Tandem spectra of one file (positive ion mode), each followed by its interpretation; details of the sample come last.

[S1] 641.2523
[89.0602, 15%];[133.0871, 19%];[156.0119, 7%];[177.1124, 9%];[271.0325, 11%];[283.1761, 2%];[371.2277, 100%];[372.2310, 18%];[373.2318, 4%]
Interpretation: Fragments with one fitting formula: 133.0871 C6H13O3+, 89.0602 C4H9O2+. Formula: undetermined. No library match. It comes off at 151 s.

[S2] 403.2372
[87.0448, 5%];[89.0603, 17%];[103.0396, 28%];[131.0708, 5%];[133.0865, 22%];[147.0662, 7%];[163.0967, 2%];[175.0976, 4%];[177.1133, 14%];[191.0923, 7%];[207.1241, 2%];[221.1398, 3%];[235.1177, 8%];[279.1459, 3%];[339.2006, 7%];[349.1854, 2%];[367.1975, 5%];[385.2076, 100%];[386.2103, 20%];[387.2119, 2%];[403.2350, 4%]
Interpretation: Reads as magnesium adduct ion (MgC14H36N4O6Na+). (p = 0.73). It comes off at 152 s.

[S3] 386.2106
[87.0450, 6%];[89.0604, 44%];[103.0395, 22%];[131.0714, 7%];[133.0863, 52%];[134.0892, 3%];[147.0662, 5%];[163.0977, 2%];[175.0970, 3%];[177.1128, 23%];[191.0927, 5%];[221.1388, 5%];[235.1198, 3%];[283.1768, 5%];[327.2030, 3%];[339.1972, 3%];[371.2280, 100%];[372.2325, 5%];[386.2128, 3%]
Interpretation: Reads as magnesium adduct ion (MgC13H34N2O9+). This scan alone may not settle the call. (p = 0.71). It comes off at 153 s.

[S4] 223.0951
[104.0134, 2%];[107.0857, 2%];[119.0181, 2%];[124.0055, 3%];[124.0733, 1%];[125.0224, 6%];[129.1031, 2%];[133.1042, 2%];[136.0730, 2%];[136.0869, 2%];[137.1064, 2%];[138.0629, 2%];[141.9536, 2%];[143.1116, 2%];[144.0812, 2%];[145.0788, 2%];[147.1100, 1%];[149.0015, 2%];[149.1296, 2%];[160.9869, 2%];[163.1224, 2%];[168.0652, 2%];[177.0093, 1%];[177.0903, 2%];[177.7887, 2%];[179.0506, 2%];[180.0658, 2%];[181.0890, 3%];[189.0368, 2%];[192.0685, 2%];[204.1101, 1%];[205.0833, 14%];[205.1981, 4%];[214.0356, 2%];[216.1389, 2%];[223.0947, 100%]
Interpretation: Precursor loses CH2O2 to 177.0903. Fragments with one fitting formula: 144.0812 C10H10N+, 129.1031 C6H13N2O+, 107.0857 C8H11+. Formula: undetermined. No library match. It comes off at 153 s.

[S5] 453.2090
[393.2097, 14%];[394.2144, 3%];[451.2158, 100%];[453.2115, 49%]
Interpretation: Best ion formula, uncertain: C18H38KO10+. Another ion of the same compound would help confirm this. Much of the strong signal is not assigned to this ion. It comes off at 157 s.

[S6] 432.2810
[89.0604, 26%] (C4H9O2+ (*CCOCCO));[133.0866, 30%] (C6H13O3+ (*CCOCCOCCO));[134.0899, 2%];[177.1129, 17%] (C8H17O4+ (*CCOCCOCCOCCO));[221.1390, 7%] (C10H21O5+ (*CCOCCOCCOCCOCCO));[227.1052, 3%];[265.1650, 3%];[327.2015, 3%];[371.2280, 4%];[415.2544, 100%] (C18H39O10+ (loss of NH3));[416.2583, 20%];[417.2606, 4%];[432.2807, 41%] (C18H42NO10+ (precursor))
Interpretation: [M+NH4]+ of C18H38O10, probably Nonaethylene glycol, OCCOCCOCCOCCOCCOCCOCCOCCOCCO. Class: Organooxygen compounds. (p = 0.87). It comes off at 158 s.
Possible structures for C18H38O10 [M+NH4]+ (probability): Nonaethylene glycol, OCCOCCOCCOCCOCCOCCOCCOCCOCCO 0.87 | other 0.13

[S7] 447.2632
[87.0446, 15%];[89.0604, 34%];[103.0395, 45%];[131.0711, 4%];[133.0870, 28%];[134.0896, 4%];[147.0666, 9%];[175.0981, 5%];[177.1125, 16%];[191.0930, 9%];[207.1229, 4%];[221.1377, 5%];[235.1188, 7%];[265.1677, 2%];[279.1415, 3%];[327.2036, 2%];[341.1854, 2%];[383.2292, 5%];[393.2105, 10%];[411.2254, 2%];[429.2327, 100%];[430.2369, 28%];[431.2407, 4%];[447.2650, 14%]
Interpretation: Fragments with one fitting formula: 133.0870 C6H13O3+, 103.0395 C4H7O3+, 89.0604 C4H9O2+, 87.0446 C4H7O2+. Tentative formulas, best first: C20H39N4O5S+ (92% of fragment height). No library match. It comes off at 158 s.

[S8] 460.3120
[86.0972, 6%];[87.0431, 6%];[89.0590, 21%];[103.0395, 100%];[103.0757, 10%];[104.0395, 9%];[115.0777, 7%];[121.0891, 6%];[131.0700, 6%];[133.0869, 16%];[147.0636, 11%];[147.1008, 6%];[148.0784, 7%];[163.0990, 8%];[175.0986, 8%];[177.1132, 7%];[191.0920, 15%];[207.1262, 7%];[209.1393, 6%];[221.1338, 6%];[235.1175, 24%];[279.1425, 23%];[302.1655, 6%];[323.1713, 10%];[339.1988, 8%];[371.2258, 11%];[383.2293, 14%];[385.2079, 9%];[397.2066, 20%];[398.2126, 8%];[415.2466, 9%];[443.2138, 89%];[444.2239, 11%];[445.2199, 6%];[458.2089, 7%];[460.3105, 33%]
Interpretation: Best ion formula, uncertain: C20H46NO10+. This scan alone may not settle the call. It comes off at 159 s.

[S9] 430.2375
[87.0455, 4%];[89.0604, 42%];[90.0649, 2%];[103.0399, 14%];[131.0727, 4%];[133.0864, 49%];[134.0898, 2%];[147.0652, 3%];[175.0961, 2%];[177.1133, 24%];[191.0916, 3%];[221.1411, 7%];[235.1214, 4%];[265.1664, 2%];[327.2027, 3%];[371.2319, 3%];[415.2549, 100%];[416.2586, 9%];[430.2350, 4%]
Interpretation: Fragments with one fitting formula: 103.0399 C4H7O3+, 89.0604 C4H9O2+. Formula: undetermined. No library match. It comes off at 160 s.

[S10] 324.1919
[83.0886, 2%];[126.0918, 8%] (C7H12NO+ (loss of C9H14N2O3));[139.0908, 2%];[163.0881, 20%] (C9H11N2O+ (loss of C7H15NO3));[164.0905, 4%];[181.0984, 100%] (C9H13N2O2+ (loss of C7H13NO2));[182.0999, 9%];[324.1940, 18%] (C16H26N3O4+ (precursor))
Interpretation: Composition C16H26N3O4+; not identified further. This scan alone may not settle the call. (p = 0.91). It comes off at 161 s.

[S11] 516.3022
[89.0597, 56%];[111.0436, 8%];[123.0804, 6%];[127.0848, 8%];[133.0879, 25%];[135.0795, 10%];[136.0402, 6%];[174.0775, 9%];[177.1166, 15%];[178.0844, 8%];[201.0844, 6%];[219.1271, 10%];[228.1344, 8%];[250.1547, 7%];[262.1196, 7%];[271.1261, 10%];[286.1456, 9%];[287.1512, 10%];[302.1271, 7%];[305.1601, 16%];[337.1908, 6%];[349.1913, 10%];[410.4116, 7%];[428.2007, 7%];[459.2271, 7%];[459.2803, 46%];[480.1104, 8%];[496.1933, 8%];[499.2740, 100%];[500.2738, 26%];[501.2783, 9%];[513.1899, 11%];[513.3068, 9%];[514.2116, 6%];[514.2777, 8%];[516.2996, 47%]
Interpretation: Best ion formula, uncertain: C22H46NO12+. This scan alone may not settle the call. It comes off at 162 s.

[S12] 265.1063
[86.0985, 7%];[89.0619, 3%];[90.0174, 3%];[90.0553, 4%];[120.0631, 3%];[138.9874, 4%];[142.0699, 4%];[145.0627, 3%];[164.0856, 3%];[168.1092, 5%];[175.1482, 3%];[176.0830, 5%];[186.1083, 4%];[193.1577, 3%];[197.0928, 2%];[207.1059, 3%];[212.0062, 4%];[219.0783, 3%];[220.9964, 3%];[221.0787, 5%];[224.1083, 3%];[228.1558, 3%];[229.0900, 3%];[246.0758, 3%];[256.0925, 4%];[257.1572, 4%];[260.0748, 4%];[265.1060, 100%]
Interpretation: Best ion formula, uncertain: C12H18NaO5+. Another ion of the same compound would help confirm this. It comes off at 162 s.

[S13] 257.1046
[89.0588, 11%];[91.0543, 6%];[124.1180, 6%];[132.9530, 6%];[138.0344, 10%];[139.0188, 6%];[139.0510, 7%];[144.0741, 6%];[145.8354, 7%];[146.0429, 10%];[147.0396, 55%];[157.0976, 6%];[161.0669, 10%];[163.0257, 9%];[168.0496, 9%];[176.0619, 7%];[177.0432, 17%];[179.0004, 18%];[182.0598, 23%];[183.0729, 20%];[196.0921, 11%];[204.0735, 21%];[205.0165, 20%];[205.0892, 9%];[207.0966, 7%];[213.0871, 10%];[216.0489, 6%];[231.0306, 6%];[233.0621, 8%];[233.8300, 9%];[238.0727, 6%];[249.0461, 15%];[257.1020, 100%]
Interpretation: Fragments with one fitting formula: 139.0510 C6H7N2O2+, 91.0543 C7H7+. Formula: undetermined. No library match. It comes off at 164 s.

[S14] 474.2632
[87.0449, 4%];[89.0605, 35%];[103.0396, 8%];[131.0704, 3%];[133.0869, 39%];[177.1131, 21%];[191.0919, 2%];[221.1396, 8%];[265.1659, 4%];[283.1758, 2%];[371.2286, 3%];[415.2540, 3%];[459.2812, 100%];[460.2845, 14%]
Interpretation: Fragments with one fitting formula: 133.0869 C6H13O3+, 103.0396 C4H7O3+, 89.0605 C4H9O2+. Formula: undetermined. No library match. It comes off at 165 s.

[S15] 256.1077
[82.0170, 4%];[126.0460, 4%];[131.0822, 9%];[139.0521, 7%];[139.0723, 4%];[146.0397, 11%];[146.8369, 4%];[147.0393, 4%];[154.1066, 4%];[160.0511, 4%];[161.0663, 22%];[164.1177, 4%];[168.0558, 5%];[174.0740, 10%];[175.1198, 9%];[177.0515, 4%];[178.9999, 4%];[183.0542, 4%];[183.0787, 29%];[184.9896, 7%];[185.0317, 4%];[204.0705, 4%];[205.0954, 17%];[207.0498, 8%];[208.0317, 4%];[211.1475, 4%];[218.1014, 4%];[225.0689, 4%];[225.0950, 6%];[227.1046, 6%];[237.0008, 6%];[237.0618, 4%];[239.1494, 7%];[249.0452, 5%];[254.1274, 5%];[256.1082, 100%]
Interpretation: Fragments with one fitting formula: 131.0822 C5H11N2O2+. Formula: undetermined. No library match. It comes off at 165 s.

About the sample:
Source: Homo sapiens
MS platform: maXis
Study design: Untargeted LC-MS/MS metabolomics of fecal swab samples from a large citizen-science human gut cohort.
Clinical group: unhealthy (not otherwise specified)
Extract: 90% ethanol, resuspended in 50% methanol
Material: feces
Dataset: AmericanGut3K dataset
Keywords: Fecal
